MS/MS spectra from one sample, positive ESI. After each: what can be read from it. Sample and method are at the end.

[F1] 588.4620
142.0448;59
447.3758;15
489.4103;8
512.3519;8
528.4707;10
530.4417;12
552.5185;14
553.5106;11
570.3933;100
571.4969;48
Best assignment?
Best ion formula, uncertain: C36H62NO5+. A better scan would help confirm this. Much of the strong signal is not assigned to this ion. tR 73.6 min.

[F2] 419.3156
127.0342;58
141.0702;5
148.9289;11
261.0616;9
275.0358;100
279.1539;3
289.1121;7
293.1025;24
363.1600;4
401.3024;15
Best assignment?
Ion formula C26H43O4+; adduct and structure open. A better scan would help confirm this. Much of the strong signal is not assigned to this ion. tR 73.7 min.

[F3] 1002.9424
603.6896;51
605.6231;5 "C41H81O2+"
675.6937;5
701.7015;15
703.7178;100
705.7865;18 "C49H101O+"
729.7704;7
731.8810;5
985.0905;7
986.0156;21
Which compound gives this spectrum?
Best ion formula, uncertain: C64H124NO6+. tR 73.9 min.

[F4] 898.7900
577.5598;23 "C41H71N+•"
599.5677;44 "C40H73NO2+•"
600.5474;2
601.5685;42
603.6550;8
625.5804;9
863.8669;6
880.1968;3
881.7631;100 "C57H101O6+ (loss of NH3)"
882.7758;2
What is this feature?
Best ion formula, uncertain: C57H104NO6+. A better scan would help confirm this. tR 73.9 min.

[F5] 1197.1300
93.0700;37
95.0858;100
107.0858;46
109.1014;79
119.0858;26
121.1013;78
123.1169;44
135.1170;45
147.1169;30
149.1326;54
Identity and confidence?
Low-mass fragments fit 149.1326 C11H17+, 147.1169 C11H15+, 135.1170 C10H15+, 123.1169 C9H15+, 121.1013 C9H13+, 119.0858 C9H11+, 109.1014 C8H13+, 107.0858 C8H11+, 95.0858 C7H11+, 93.0700 C7H9+. No formula scored well. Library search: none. tR 73.9 min.

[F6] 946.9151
601.6399;30
625.6536;14
647.5881;20 "C41H77NO4+•"
873.7958;22
886.8965;24 "C59H116NO3+ (loss of C2H4O2)"
895.1576;15
902.0957;16
928.9045;100 "C61H118NO4+ (loss of H2O)"
929.9116;99
930.6174;15
Annotation?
Tentatively CCCCCCCCCCCCCCCCCCC(=O)OCCCCCCCCCCCC=CCCCCCCCCCC(=O)NC(CO)C(O)CCCCCCCCCCCCCCCC or a related isomer (C61H119NO5, [M+H]+). Class: Fatty Acyls. tR 74.0 min.
Candidates for C61H119NO5 [M+H]+, with the chance of each: CCCCCCCCCCCCCCCCCCC(=O)OCCCCCCCCCCCC=CCCCCCCCCCC(=O)NC(CO)C(O)CCCCCCCCCCCCCCCC (0.05); CCCCCCCCCCCCCCCCCCCCCCCCCC(O)C(CO)NC(=O)CCCCCCC=CCCCCOC(=O)CCCCCCCCCCCCCCCCCCC (0.04); CCCCCCCCCCCCCCCCCCCCCCCC(O)C(CO)NC(=O)CCCCCCCC=CCCCCCOC(=O)CCCCCCCCCCCCCCCCCCC (0.04); not listed (0.87)

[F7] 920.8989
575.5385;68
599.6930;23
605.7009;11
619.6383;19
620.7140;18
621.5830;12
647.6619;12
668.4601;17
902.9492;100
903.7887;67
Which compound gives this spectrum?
Best ion formula, uncertain: C59H118NO5+. A better scan would help confirm this. tR 74.0 min.

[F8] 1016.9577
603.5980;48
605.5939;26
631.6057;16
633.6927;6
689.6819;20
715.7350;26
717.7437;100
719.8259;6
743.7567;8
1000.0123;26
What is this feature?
Ion formula C65H126NO6+; adduct and structure open. A better scan would help confirm this. tR 74.0 min.

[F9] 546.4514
447.3705;100 "C28H49NO3+•"
472.4669;2
511.3027;2
528.4225;22
529.5015;30
537.8000;5
Annotation?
Best ion formula, uncertain: C34H60NO4+. tR 74.1 min.

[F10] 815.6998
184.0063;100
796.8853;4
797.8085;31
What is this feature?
Best ion formula, uncertain: C47H96N2O6P+. A better scan would help confirm this. tR 74.1 min.

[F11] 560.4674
430.3436;8
443.3611;9
461.4008;53 "C30H53O3+ (loss of C5H9NO)"
486.4423;7
502.4622;10 "C33H60NO2+ (loss of C2H2O2)"
515.4852;9
524.5726;12
542.4570;100 "C35H60NO3+ (loss of H2O)"
543.5457;52
551.3051;11
Best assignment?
Best ion formula, uncertain: C35H62NO4+. tR 74.2 min.

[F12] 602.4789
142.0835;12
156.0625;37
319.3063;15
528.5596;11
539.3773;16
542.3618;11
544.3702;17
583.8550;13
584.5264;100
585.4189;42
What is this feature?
Best ion formula, uncertain: C37H64NO5+. A better scan would help confirm this. tR 74.2 min.

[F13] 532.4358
142.1276;5
433.3823;31 "C32H49+ (loss of CH9NO4)"
469.4895;4
472.5075;9
487.3857;5
496.5357;8
497.4406;7
514.4598;49
515.4106;100 "C33H55O4+ (loss of NH3)"
523.5897;6
Best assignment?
Best ion formula, uncertain: C33H58NO4+. tR 74.2 min.

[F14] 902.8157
601.5798;17
602.8737;7
603.5968;100
604.5922;3
605.5902;13 "C40H77O3+"
629.6046;3
867.8857;3
885.8492;24
Annotation?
Best ion formula, uncertain: C57H108NO6+. A better scan would help confirm this. tR 74.3 min.

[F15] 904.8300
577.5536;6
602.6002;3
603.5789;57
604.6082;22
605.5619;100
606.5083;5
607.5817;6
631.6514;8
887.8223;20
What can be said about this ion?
Best ion formula, uncertain: C57H110NO6+. tR 74.3 min.

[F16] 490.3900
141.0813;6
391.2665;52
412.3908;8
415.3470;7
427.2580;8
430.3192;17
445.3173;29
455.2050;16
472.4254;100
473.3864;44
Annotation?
Best ion formula, uncertain: C30H52NO4+. tR 74.4 min.

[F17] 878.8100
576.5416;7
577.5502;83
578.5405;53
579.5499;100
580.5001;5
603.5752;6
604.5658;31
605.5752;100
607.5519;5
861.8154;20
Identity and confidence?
Best ion formula, uncertain: C55H106NO6+. What was isolated is the M+2 isotope of that ion. tR 74.6 min.

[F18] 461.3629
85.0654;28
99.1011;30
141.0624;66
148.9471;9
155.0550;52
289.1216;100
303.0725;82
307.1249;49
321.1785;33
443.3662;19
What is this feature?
Best ion formula, uncertain: C29H49O4+. A better scan would help confirm this. Much of the strong signal is not assigned to this ion. tR 74.7 min.

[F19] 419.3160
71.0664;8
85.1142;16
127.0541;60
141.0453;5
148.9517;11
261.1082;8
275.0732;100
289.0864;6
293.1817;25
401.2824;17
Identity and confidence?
Ion formula C26H43O4+; adduct and structure open. A better scan would help confirm this. Much of the strong signal is not assigned to this ion. tR 74.8 min.

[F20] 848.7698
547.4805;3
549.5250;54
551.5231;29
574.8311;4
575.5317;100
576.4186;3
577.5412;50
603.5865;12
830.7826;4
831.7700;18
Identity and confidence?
Best ion formula, uncertain: C53H102NO6+. A better scan would help confirm this. tR 74.9 min.

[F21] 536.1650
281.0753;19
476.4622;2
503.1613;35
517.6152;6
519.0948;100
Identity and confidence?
Likely siloxane background ion. A better scan would help confirm this. tR 74.9 min.

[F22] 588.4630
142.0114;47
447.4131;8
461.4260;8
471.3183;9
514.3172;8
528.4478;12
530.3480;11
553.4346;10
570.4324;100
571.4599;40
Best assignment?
Best ion formula, uncertain: C36H62NO5+. tR 75.0 min.

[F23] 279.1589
95.0858;22 "C7H11+"
109.1013;25 "C8H13+"
116.9684;16
121.1014;17 "C9H13+"
123.0808;22 "C8H11O+"
135.1171;18 "C10H15+"
137.0965;35 "C9H13O+"
149.0234;100 "C8H5O3+"
243.2113;17
261.2203;31
What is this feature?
C16H23O4+; most likely C16H22O4 as [M+H]+. No structure assigned. Class: Benzene and substituted derivatives. tR 75.1 min.
Candidates for C16H22O4 [M+H]+, with the chance of each: Dibutyl phthalate, CCCCOC(=O)c1ccccc1C(=O)OCCCC (0.20); MEHP, CCCCC(CC)COC(=O)c1ccccc1C(=O)O (0.09); Diisobutyl phthalate, CC(C)COC(=O)c1ccccc1C(=O)OCC(C)C (0.08); Octyl hydrogen phthalate, CCCCCCCCOC(=O)c1ccccc1C(=O)O (0.07); not listed (0.56)

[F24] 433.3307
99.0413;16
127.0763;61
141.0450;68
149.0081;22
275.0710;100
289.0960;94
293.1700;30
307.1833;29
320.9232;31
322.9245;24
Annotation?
Low-mass fragments fit 141.0450 C9H5N2+, 127.0763 C7H11O2+. No formula scored well. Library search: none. tR 75.2 min.

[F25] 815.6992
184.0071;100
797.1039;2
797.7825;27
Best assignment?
Ion formula C47H96N2O6P+; adduct and structure open. A better scan would help confirm this. tR 75.3 min.

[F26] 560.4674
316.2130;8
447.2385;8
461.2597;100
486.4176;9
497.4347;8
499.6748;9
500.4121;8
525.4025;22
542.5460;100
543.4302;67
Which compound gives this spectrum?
Ion formula C35H62NO4+; adduct and structure open. A better scan would help confirm this. tR 75.3 min.

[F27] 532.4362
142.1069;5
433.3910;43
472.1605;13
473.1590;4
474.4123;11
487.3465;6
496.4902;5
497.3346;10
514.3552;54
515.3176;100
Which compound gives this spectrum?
Best ion formula, uncertain: C33H58NO4+. A better scan would help confirm this. Much of the strong signal is not assigned to this ion. tR 75.4 min.

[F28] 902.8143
601.5839;18
602.6837;6
603.6113;100 "C41H79O2+"
604.5742;4
605.6077;12
629.7025;3
867.8353;3
885.8726;25
What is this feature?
Best ion formula, uncertain: C57H108NO6+. tR 75.4 min.

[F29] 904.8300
577.5680;5
602.5768;3
603.6016;56
604.6162;20
605.6143;100
606.5741;5
607.6302;5
631.6385;7 "C43H83O2+"
886.8822;3
887.8649;19
Which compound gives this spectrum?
Best ion formula, uncertain: C57H110NO6+. A better scan would help confirm this. tR 75.4 min.

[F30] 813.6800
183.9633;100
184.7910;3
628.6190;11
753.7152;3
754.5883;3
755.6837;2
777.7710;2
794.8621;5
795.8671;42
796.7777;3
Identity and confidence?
Best ion formula, uncertain: C47H94N2O6P+. A better scan would help confirm this. Much of the strong signal is not assigned to this ion. tR 75.5 min.

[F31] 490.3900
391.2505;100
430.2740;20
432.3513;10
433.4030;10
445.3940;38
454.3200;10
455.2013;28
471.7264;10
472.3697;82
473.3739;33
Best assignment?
Best ion formula, uncertain: C30H52NO4+. Much of the strong signal is not assigned to this ion. tR 75.5 min.

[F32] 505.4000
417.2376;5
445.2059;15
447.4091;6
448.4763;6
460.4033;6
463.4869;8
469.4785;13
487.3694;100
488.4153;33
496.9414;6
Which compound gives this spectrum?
Best ion formula, uncertain: C30H53N2O4+. A better scan would help confirm this. tR 75.5 min.

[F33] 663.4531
439.2036;15 "C26H32O4P+"
495.2664;100 "C30H40O4P+"
551.3288;62 "C34H48O4P+"
607.3918;16 "C38H56O4P+ (loss of C4H8)"
Which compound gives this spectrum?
Likely Tris(2,4-di-tert-butylphenyl)phosphate, CC(C)(C)c1ccc(OP(=O)(Oc2ccc(C(C)(C)C)cc2C(C)(C)C)Oc2ccc(C(C)(C)C)cc2C(C)(C)C)c(C(C)(C)C)c1 (C42H63O4P, [M+H]+). Class: Organic phosphoric acids and derivatives. tR 75.5 min.
Candidates for C42H63O4P [M+H]+, with the chance of each: Tris(2,4-di-tert-butylphenyl)phosphate, CC(C)(C)c1ccc(OP(=O)(Oc2ccc(C(C)(C)C)cc2C(C)(C)C)Oc2ccc(C(C)(C)C)cc2C(C)(C)C)c(C(C)(C)C)c1 (0.80); tris(3,5-ditert-butylphenyl) phosphate, CC(C)(C)c1cc(OP(=O)(Oc2cc(C(C)(C)C)cc(C(C)(C)C)c2)Oc2cc(C(C)(C)C)cc(C(C)(C)C)c2)cc(C(C)(C)C)c1 (0.04); not listed (0.16)

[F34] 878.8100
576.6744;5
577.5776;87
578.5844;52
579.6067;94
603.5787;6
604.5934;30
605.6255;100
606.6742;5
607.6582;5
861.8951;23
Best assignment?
Best ion formula, uncertain: C55H106NO6+. What was isolated is the M+2 isotope of that ion. tR 75.7 min.

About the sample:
Source: Mus musculus
Acquired on: LTQ Orbitrap Velos
Study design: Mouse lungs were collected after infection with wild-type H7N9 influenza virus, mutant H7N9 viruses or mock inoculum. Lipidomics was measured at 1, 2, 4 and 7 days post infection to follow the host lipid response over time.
Sample metadata: material: lung; time: 2 days; method: lipidomics LC-MS/MS positive mode, LTQ Orbitrap Velos
Title: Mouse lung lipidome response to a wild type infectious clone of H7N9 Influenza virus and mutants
Keywords: omics, lipidomics, H7N9
MassIVE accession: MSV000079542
